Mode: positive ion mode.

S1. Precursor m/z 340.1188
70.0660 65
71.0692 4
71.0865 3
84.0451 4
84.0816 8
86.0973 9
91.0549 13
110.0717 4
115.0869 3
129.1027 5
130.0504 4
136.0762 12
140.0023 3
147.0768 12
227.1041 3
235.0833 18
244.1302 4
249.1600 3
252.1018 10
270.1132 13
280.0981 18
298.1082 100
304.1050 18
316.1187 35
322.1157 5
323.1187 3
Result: Losses from the precursor: C2H2O to 298.1082, C2H4O2 to 280.0981. By mass alone: 147.0768 C5H11N2O3+, 136.0762 C8H10NO+, 91.0549 C7H7+. tR 4.8 min.

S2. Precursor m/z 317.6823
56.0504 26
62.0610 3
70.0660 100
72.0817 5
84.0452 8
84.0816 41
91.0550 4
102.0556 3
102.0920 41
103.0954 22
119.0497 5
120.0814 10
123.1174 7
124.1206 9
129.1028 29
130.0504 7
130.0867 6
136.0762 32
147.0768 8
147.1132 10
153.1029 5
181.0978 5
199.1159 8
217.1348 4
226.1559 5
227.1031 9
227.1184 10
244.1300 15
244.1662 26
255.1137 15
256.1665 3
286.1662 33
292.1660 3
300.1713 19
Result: By mass alone: 102.0920 C5H12NO+, 84.0816 C5H10N+. Often a marker: 84.0816 (lysine or pipecolate immonium); isomers are possible. tR 4.8 min.

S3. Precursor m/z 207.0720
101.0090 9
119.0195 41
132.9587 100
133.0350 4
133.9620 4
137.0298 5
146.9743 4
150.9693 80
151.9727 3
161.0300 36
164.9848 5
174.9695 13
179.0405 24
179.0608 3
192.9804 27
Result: Losses from the precursor: C2H4 to 179.0405, C2H6O to 161.0300. tR 4.7 min.

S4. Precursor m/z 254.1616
70.0660 4 C4H8N+
85.0291 4 C4H5O2+
98.0607 3
145.0500 4
163.0606 3
167.1185 6 C9H15N2O+
194.1296 15 C10H16N3O+
195.1135 95 C10H15N2O2+
237.1353 6 C11H17N4O2+
254.1619 100 precursor
Result: Tentatively Verpacamide A, NC(N)=NCCCC1NC(=O)C2CCCN2C1=O or a related isomer (C11H19N5O2, [M+H]+). Likely class: Carboxylic acids and derivatives. tR 4.8 min.
Chance of each structure for C11H19N5O2 [M+H]+: Verpacamide A, NC(N)=NCCCC1NC(=O)C2CCCN2C1=O: 0.60; not listed: 0.40

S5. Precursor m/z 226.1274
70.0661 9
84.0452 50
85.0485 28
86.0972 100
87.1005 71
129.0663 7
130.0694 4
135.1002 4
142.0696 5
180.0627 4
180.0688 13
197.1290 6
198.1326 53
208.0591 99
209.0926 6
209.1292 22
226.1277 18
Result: Ion formula C11H17N2O3+; adduct and structure open. What was isolated is the M+1 isotope of that ion. tR 4.8 min.

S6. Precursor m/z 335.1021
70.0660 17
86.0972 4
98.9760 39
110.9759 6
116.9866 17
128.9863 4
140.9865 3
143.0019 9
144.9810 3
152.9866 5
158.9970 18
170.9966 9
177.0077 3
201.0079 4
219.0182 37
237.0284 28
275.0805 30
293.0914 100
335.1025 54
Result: Losses from the precursor: C2H2O to 293.0914, C2H4O2 to 275.0805. tR 4.8 min.

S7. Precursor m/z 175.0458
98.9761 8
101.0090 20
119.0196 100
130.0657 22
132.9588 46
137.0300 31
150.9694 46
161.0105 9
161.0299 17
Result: Likely inorganic or metal-containing ion. This scan alone may not settle the call. tR 4.7 min.

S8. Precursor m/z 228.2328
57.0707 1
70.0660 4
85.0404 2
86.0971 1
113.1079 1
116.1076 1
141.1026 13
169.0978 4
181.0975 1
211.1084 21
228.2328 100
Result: By mass alone: 86.0971 C5H12N+. tR 4.8 min.

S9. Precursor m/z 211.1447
57.0708 1
70.0660 29 C4H8N+
83.0499 1 C5H7O+
85.0404 5 C3H5N2O+
86.0609 1 C4H8NO+
86.0972 14 C5H12N+
98.0607 3 C5H8NO+
98.9760 3
100.9721 2
104.9640 1
113.0349 2 C4H5N2O2+
113.1079 3 C6H13N2+
114.0919 4 C6H12NO+
116.9864 1
118.9828 1
127.0871 1
132.9587 5
138.1282 3 C9H16N+
141.1027 18 C7H13N2O+
146.9745 5
150.9693 2
154.9651 1
155.1547 3 C9H19N2+
164.9848 5
169.0977 5 C8H13N2O2+
183.1136 3 C9H15N2O2+
183.1500 16 C10H19N2O+
196.9929 5
211.1448 100 precursor
Result: [M+H]+ of C11H18N2O2; probably Cyclo(proline-leucine), CC(C)CC1NC(=O)C2CCCN2C1=O or a near isomer. tR 4.7 min.
Chance of each structure for C11H18N2O2 [M+H]+: Cyclo(proline-leucine), CC(C)CC1NC(=O)C2CCCN2C1=O: 0.78; not listed: 0.22

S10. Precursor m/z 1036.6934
72.0817 6 C4H10N+
74.0991 5
84.0450 20 C4H6NO+
86.0972 100 C5H12N+
102.0556 11 C4H8NO2+
141.1031 6 C7H13N2O+
165.8540 5
199.1810 30 C11H23N2O+
201.1239 26 C9H17N2O3+
227.1762 33 C12H23N2O2+
234.2402 6 C9H28N7+
255.8045 7
283.2016 7
295.2387 7 C17H31N2O2+
328.1879 10 C15H26N3O5+
340.0882 6
342.2030 11 C16H28N3O5+
352.2473 12 C16H30N7O2+
370.2606 21
426.3275 6
483.3470 7 C27H43N6O2+
521.5974 6
620.5424 7 C42H70NO2+
647.7582 6
685.4489 30
1036.6874 12 precursor
Result: C53H94N7O13+; most likely C53H93N7O13 as [M+H]+. No structure assigned. Likely class: Peptidomimetics. tR 4.8 min.
Chance of each structure for C53H93N7O13 [M+H]+: Surfactin C, CC(C)CCCCCCCCCC1CC(O)=NC(CCC(=O)O)C(O)=NC(CC(C)C)C(O)=NC(CC(C)C)C(O)=NC(C(C)C)C(O)=NC(CC(=O)O)C(O)=NC(CC(C)C)C(O)=NC(CC(C)C)C(=O)O1: 0.30; CCCCCCCCCCCCC1CC(=O)NC(CCC(=O)O)C(=O)NC(CC(C)C)C(=O)NC(CC(C)C)C(=O)NC(C(C)C)C(=O)NC(CC(=O)O)C(=O)NC(CC(C)C)C(=O)NC(CC(C)C)C(=O)O1: 0.08; CCC(C)CCCCCCCCC1CC(O)=NC(CCC(=O)O)C(O)=NC(CC(C)C)C(O)=NC(CC(C)C)C(O)=NC(C(C)C)C(O)=NC(CC(=O)O)C(O)=NC(CC(C)C)C(O)=NC(CC(C)C)C(=O)O1: 0.07; CCC(C)CCCCCCCCC1CC(=O)NC(CCC(=O)O)C(=O)NC(CC(C)C)C(=O)NC(CC(C)C)C(=O)NC(C(C)C)C(=O)NC(CC(=O)O)C(=O)NC(CC(C)C)C(=O)NC(C(C)CC)C(=O)O1: 0.05; [Ile7]-surfactin, CCC(C)C1NC(=O)C(CC(C)C)NC(=O)C(CC(=O)O)NC(=O)C(C(C)C)NC(=O)C(CC(C)C)NC(=O)C(CC(C)C)NC(=O)C(CCC(=O)O)NC(=O)CC(CCCCCCCCCC(C)C)OC1=O: 0.04; not listed: 0.46

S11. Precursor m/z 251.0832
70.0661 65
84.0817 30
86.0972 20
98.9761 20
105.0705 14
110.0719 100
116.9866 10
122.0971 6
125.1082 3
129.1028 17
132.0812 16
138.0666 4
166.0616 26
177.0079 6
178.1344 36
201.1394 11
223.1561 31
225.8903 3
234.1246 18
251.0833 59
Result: Ion formula C10H16N2NaO2S+; adduct and structure open. Another ion of the same compound would help confirm this. tR 4.8 min.

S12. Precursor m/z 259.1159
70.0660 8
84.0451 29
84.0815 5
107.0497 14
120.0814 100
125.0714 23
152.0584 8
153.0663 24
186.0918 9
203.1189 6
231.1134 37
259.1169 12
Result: By mass alone: 153.0663 C7H9N2O2+, 125.0714 C6H9N2O+, 120.0814 C8H10N+, 107.0497 C7H7O+, 84.0451 C4H6NO+. Often a marker: 120.0814 (phenylalanine immonium), 84.0451 (glutamate or glutamine fragment); isomers are possible. tR 4.7 min.

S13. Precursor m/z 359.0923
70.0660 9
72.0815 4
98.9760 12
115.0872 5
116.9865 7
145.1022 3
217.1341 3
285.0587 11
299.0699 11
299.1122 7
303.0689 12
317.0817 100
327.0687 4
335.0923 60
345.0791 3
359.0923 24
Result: Best ion formula, uncertain: C22H15O5+. tR 4.8 min.

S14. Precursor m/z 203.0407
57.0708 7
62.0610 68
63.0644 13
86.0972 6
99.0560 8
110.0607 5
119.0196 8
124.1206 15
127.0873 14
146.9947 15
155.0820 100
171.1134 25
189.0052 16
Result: Not annotated. tR 4.7 min.

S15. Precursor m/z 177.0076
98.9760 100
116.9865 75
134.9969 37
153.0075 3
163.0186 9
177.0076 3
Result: Probably not a sample metabolite as such: calcium adduct ion, CaC4H9O5+. tR 4.8 min.

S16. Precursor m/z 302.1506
70.0660 100 C4H8N+
72.0817 3
84.0815 3
102.0919 3
130.0655 11 C9H8N+
159.0922 11 C10H11N2+
170.0610 4
188.0709 7 C11H10NO2+
205.0976 10 C11H13N2O2+
285.1242 5 C16H17N2O3+
302.1505 30 precursor
Result: Tentatively prolyltryptophan, O=C(O)C(Cc1c[nH]c2ccccc12)NC(=O)C1CCCN1 or a related isomer (C16H19N3O3, [M+H]+). Likely class: Carboxylic acids and derivatives. tR 4.7 min.
Chance of each structure for C16H19N3O3 [M+H]+: prolyltryptophan, O=C(O)C(Cc1c[nH]c2ccccc12)NC(=O)C1CCCN1: 0.65; not listed: 0.35

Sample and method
Sample origin: Pseudomonas frederiksbergensis
MS platform: Q Exactive
Preparation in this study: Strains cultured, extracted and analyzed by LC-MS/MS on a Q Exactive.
Strain: OS210
Data set: Tiny Earth JGI strains Batch 1
